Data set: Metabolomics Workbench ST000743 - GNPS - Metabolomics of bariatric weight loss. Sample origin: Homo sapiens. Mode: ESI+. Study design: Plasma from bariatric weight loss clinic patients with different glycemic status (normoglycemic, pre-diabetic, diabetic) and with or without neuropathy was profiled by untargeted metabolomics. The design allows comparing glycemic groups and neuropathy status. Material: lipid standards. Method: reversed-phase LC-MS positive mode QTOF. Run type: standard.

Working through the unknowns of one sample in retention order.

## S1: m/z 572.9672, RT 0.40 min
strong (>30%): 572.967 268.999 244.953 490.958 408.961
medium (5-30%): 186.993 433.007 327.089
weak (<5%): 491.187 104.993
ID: Probably not a sample metabolite as such: salt cluster ion, C12H18O12ClNa8+.

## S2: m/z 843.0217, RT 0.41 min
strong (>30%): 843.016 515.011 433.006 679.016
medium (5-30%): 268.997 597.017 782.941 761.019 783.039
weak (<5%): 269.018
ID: Probably not a sample metabolite as such: salt cluster ion, C20H30O20Na11+.

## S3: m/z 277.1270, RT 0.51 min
strong (>30%): 157.048 [C7H9O4+] 203.091 [C9H15O5+]
medium (5-30%): 217.045 277.124 115.038 [C5H7O3+] 129.023 158.010 139.002 221.112 199.034
ID: [M+H]+ of C12H20O7, probably Triethyl citrate, CCOC(=O)CC(O)(CC(=O)OCC)C(=O)OCC.
Ranked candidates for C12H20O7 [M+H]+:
0.71 Triethyl citrate, CCOC(=O)CC(O)(CC(=O)OCC)C(=O)OCC
0.05 CCOC(=O)C1OC(C)(OCC)OC1C(=O)OCC
0.04 diethyl 3-hydroxy-3-(2-methoxyacetyl)pentanedioate, CCOC(=O)CC(O)(CC(=O)OCC)C(=O)COC
0.20 something else

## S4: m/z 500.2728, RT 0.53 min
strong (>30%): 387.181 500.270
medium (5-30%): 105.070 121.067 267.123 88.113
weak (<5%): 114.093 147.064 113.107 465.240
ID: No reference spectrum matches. No formula scored well. Fragments with one fitting formula: 105.070 C8H9+, 88.113 C5H14N+.

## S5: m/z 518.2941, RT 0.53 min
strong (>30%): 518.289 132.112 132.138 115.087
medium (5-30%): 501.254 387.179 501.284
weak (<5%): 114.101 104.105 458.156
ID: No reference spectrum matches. No formula scored well. Fragments with one fitting formula: 132.138 C7H18NO+, 132.112 C5H14N3O+, 115.087 C5H11N2O+.

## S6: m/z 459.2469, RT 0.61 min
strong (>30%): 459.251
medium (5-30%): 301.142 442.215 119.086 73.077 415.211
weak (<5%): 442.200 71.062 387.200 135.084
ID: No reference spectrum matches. No formula scored well. Fragments with one fitting formula: 119.086 C9H11+, 73.077 C3H9N2+.

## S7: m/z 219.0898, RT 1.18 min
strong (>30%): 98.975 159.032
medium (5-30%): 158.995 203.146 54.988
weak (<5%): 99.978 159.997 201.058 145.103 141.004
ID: Reads as metal adduct ion.

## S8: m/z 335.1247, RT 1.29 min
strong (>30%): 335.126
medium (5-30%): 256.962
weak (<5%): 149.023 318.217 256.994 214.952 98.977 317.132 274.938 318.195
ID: Best ion formula, uncertain: C19H20NaO4+. Another ion of the same compound would help confirm this.

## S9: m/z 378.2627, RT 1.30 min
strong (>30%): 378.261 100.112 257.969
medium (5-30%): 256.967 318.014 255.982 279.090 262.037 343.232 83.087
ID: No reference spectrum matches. No formula scored well. Fragments with one fitting formula: 100.112 C6H14N+.

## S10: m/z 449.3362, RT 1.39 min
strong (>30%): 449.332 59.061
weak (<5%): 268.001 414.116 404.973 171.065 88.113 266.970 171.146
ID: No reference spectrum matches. Candidate ion formulas, none certain: C26H45N2O4+ (58% of fragment height). Fragments with one fitting formula: 59.061 C2H7N2+.

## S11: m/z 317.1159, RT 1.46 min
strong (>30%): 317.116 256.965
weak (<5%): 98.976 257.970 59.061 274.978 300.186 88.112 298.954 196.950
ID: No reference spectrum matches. No formula scored well. Fragments with one fitting formula: 88.112 C5H14N+, 59.061 C2H7N2+.

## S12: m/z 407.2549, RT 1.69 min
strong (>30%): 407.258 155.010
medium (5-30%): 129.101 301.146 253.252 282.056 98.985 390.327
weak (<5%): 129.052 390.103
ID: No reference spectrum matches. No formula scored well.

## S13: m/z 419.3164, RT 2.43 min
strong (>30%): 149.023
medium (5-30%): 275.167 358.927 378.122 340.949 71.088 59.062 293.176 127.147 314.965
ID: Ion formula C26H43O4+; adduct and structure open.

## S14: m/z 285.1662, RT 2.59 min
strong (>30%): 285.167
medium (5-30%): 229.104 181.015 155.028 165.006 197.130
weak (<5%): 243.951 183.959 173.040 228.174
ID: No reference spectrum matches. No formula scored well. Losses from the precursor: C4H8 to 229.104.

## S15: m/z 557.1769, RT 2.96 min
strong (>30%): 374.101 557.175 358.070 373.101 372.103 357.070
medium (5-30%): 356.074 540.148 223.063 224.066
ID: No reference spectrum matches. Candidate ion formulas, none certain: C19H33N4O13S+ (100% of fragment height). Losses from the precursor: NH3 to 540.148.

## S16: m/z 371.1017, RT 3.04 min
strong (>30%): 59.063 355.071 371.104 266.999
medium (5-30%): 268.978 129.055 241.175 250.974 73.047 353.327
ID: Reads as siloxane background ion.

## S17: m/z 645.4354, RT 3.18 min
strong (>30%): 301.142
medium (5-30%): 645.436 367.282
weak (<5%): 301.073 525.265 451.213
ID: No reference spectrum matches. Candidate ion formulas, none certain: C38H61O8+ (81% of fragment height).

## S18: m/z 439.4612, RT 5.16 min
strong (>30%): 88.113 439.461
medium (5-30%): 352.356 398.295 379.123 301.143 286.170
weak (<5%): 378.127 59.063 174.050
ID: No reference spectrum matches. Candidate ion formulas, none certain: C28H59N2O+ (32% of fragment height). Fragments with one fitting formula: 88.113 C5H14N+.

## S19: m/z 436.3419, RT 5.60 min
strong (>30%): 436.345 [C26H46NO4+ precursor] 391.286 [C24H39O4+] 149.023 [C8H5O3+]
medium (5-30%): 377.130 419.312 167.033 [C8H7O4+] 261.035 419.327
weak (<5%): 261.156 279.155
ID: Best ion formula, uncertain: C26H46NO4+. This spectrum alone may not be enough to confirm it.

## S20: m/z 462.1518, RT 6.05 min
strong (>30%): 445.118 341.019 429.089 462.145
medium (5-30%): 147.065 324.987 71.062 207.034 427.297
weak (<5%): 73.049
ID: Reads as siloxane background ion.

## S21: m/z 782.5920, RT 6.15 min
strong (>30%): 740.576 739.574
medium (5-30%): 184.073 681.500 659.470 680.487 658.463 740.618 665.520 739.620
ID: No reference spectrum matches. No formula scored well. Losses from the precursor: C2H2O to 740.576.

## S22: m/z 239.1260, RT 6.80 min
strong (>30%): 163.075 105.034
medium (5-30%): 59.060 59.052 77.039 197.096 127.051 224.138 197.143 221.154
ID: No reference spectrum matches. No formula scored well. Fragments with one fitting formula: 77.039 C6H5+, 59.060 C2H7N2+.

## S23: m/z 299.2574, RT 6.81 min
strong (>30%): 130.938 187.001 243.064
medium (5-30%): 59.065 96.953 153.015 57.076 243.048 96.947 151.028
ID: Best ion formula, uncertain: C18H35O3+. This spectrum alone may not be enough to confirm it. Some main peaks are unassigned, so the spectrum may be mixed.

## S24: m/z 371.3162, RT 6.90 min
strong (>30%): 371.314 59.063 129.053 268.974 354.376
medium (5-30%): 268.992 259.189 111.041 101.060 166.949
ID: Best ion formula, uncertain: C22H43O4+. This spectrum alone may not be enough to confirm it.

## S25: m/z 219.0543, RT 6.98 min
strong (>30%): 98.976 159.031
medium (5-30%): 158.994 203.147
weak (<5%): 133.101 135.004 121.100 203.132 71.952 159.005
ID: Reads as metal adduct ion.

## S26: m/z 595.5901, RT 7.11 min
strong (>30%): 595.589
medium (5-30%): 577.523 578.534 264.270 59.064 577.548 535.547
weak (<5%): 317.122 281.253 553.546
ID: Reads as inorganic or metal-containing ion.

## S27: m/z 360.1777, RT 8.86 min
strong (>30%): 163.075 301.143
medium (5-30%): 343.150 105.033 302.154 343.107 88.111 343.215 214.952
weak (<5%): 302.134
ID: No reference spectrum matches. No formula scored well. Losses from the precursor: NH3 to 343.150. Fragments with one fitting formula: 88.111 C5H14N+.

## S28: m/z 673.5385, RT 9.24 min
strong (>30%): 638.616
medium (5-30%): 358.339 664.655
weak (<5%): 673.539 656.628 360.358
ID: Reads as inorganic or metal-containing ion.

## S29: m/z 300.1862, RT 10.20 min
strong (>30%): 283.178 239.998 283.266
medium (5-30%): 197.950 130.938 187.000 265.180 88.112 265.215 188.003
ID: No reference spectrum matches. No formula scored well. Fragments with one fitting formula: 88.112 C5H14N+.

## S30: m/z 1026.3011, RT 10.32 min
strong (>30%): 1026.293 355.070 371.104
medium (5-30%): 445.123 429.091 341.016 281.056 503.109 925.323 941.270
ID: Reads as siloxane background ion.
